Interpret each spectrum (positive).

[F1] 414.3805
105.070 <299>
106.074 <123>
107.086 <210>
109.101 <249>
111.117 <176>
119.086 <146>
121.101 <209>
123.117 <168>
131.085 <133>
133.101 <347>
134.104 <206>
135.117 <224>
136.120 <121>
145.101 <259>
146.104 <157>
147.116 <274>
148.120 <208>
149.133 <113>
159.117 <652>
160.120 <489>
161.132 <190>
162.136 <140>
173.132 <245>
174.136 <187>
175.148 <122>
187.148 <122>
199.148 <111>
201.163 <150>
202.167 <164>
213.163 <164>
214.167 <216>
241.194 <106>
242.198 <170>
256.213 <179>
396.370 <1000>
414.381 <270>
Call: Ion formula C29H49O+; adduct and structure open. Class: Steroids and steroid derivatives. What was isolated is the M+1 isotope of that ion. It comes off at 395 s.

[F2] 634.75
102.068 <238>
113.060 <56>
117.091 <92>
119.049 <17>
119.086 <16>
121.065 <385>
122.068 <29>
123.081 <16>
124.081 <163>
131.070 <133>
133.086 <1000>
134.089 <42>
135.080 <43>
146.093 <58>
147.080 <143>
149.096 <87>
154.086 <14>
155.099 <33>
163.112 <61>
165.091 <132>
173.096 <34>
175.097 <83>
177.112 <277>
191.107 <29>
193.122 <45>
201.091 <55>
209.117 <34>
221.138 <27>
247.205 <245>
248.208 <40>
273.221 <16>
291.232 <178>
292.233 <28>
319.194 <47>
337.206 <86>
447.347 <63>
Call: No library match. Formula: undetermined. Low-mass fragments fit 163.112 C11H15O+, 149.096 C10H13O+, 133.086 C6H13O3+, 131.070 C6H11O3+, 121.065 C8H9O+, 117.091 C6H13O2+, 113.060 C6H9O2+. Possible markers: 133.086 (polyethylene glycol unit). It comes off at 335 s.

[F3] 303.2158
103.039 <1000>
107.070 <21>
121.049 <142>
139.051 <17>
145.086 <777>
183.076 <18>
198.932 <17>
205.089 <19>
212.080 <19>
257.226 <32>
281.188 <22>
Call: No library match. Formula: undetermined. Low-mass fragments fit 145.086 C7H13O3+, 103.039 C4H7O3+. It comes off at 367 s.

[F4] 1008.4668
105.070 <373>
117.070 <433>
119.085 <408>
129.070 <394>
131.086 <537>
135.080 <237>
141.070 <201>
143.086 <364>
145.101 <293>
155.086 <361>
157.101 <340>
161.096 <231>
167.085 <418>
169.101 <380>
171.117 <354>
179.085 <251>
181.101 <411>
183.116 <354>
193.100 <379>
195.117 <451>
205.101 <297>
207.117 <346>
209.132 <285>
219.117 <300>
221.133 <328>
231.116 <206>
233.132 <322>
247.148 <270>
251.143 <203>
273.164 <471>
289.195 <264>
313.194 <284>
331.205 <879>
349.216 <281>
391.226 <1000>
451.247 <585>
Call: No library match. Formula: undetermined. Low-mass fragments fit 171.117 C13H15+, 169.101 C13H13+, 157.101 C12H13+, 155.086 C12H11+, 145.101 C11H13+, 143.086 C11H11+, 141.070 C11H9+, 135.080 C9H11O+, 131.086 C10H11+, 129.070 C10H9+, 119.085 C9H11+, 117.070 C9H9+, 105.070 C8H9+. It comes off at 301 s.

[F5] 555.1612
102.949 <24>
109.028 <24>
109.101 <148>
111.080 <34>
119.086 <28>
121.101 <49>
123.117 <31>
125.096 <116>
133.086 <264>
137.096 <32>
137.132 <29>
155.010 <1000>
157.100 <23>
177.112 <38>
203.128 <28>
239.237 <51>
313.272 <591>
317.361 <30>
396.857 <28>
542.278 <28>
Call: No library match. Formula: undetermined. Low-mass fragments fit 133.086 C6H13O3+, 125.096 C8H13O+, 109.101 C8H13+. Possible markers: 133.086 (polyethylene glycol unit). It comes off at 314 s.

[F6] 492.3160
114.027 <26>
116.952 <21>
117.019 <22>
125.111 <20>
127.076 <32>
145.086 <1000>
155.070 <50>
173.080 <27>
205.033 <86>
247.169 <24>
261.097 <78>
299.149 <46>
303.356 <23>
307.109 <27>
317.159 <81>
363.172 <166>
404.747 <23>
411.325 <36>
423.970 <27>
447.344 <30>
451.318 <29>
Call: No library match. Formula: undetermined. Low-mass fragments fit 145.086 C7H13O3+. It comes off at 399 s.

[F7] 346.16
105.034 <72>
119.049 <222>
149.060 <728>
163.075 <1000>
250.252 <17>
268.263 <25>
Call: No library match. Formula: undetermined. It comes off at 307 s.

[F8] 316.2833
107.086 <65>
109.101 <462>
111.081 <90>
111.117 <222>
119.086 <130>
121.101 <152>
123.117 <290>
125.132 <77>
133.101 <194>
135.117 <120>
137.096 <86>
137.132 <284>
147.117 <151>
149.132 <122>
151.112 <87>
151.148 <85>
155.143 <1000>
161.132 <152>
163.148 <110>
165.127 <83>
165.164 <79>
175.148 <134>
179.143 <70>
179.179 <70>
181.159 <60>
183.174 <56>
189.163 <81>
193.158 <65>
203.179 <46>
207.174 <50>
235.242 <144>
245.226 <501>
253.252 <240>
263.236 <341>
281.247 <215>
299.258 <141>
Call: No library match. Formula: undetermined. Low-mass fragments fit 155.143 C10H19O+, 125.132 C9H17+, 111.117 C8H15+, 111.081 C7H11O+, 109.101 C8H13+, 107.086 C8H11+. It comes off at 365 s.

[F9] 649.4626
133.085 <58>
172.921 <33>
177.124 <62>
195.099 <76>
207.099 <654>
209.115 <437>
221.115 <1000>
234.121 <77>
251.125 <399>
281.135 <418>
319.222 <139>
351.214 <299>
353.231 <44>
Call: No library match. Formula: undetermined. It comes off at 405 s.

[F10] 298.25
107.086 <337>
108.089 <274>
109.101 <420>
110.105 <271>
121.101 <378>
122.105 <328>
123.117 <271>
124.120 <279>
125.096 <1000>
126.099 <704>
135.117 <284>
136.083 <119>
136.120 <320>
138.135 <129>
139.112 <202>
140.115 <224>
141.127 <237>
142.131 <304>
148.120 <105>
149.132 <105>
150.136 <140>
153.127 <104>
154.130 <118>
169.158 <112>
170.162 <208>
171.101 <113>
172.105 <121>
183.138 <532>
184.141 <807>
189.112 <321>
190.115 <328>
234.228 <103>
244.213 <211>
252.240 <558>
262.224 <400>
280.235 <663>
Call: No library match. Formula: undetermined. Low-mass fragments fit 149.132 C11H17+, 141.127 C9H17O+, 139.112 C9H15O+, 135.117 C10H15+, 125.096 C8H13O+, 123.117 C9H15+, 121.101 C9H13+, 109.101 C8H13+, 107.086 C8H11+. It comes off at 320 s.

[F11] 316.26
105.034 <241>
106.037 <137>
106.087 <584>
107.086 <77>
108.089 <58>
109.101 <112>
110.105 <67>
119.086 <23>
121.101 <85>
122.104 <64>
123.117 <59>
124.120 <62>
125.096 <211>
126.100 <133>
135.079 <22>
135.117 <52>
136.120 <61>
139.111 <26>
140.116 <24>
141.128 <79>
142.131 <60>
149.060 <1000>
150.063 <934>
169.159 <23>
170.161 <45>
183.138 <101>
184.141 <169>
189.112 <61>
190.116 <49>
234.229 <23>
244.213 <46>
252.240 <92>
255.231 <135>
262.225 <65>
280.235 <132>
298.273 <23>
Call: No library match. Formula: undetermined. Low-mass fragments fit 141.128 C9H17O+, 135.117 C10H15+, 125.096 C8H13O+, 123.117 C9H15+, 121.101 C9H13+, 109.101 C8H13+, 107.086 C8H11+, 106.087 C4H12NO2+. It comes off at 321 s.

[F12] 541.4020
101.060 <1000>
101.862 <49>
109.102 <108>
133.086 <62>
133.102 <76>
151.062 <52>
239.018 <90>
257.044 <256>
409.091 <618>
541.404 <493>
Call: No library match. Formula: undetermined. Low-mass fragments fit 133.102 C10H13+, 133.086 C6H13O3+, 109.102 C8H13+, 101.060 C5H9O2+. It comes off at 403 s.

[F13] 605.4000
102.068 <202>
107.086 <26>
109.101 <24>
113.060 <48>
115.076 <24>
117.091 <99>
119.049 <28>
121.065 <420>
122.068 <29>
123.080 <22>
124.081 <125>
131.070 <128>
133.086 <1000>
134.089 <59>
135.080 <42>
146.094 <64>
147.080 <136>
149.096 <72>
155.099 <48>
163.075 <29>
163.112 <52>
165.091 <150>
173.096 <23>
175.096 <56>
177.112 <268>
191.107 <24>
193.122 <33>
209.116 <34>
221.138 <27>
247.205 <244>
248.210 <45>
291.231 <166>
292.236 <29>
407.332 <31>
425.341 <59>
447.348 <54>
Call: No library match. Formula: undetermined. Low-mass fragments fit 163.112 C11H15O+, 149.096 C10H13O+, 133.086 C6H13O3+, 131.070 C6H11O3+, 121.065 C8H9O+, 117.091 C6H13O2+. Possible markers: 133.086 (polyethylene glycol unit). It comes off at 335 s.

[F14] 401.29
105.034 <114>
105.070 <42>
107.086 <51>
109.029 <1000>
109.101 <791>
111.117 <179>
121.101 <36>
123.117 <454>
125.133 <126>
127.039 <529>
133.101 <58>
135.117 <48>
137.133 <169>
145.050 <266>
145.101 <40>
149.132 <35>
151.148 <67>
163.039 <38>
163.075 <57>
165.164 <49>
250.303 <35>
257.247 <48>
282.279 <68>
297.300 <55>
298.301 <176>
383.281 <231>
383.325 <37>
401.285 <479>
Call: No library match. Formula: undetermined. Low-mass fragments fit 151.148 C11H19+, 137.133 C10H17+, 133.101 C10H13+, 127.039 C6H7O3+, 125.133 C9H17+, 123.117 C9H15+, 111.117 C8H15+, 109.101 C8H13+, 109.029 C6H5O2+, 107.086 C8H11+. It comes off at 315 s.

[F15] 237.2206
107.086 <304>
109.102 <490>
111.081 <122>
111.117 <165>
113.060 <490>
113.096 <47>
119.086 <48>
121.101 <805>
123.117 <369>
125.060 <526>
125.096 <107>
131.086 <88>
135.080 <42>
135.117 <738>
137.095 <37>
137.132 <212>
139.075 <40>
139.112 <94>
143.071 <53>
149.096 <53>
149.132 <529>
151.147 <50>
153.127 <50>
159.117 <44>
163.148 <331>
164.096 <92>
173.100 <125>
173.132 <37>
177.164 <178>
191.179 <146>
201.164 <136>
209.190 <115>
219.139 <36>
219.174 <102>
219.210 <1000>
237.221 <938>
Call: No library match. Formula: undetermined. Low-mass fragments fit 163.148 C12H19+, 153.127 C10H17O+, 149.132 C11H17+, 139.112 C9H15O+, 137.132 C10H17+, 135.117 C10H15+, 125.096 C8H13O+, 123.117 C9H15+, 121.101 C9H13+, 111.117 C8H15+, 111.081 C7H11O+, 109.102 C8H13+, 107.086 C8H11+. It comes off at 316 s.

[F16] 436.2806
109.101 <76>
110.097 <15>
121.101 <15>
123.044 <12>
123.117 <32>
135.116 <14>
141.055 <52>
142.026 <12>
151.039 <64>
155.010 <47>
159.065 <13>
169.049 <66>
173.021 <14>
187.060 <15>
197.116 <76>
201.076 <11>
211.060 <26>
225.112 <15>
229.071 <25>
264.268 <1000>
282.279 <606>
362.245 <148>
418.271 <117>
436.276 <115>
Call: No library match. Formula: undetermined. Low-mass fragments fit 141.055 C7H9O3+, 109.101 C8H13+. It comes off at 307 s.

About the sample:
The study covers: Homo sapiens, Felis catus
MS platform: qExactive
Method: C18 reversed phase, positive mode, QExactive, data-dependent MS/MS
Extract: 70% methanol swab extract
Study: Fermentation Festival Samples GNPS
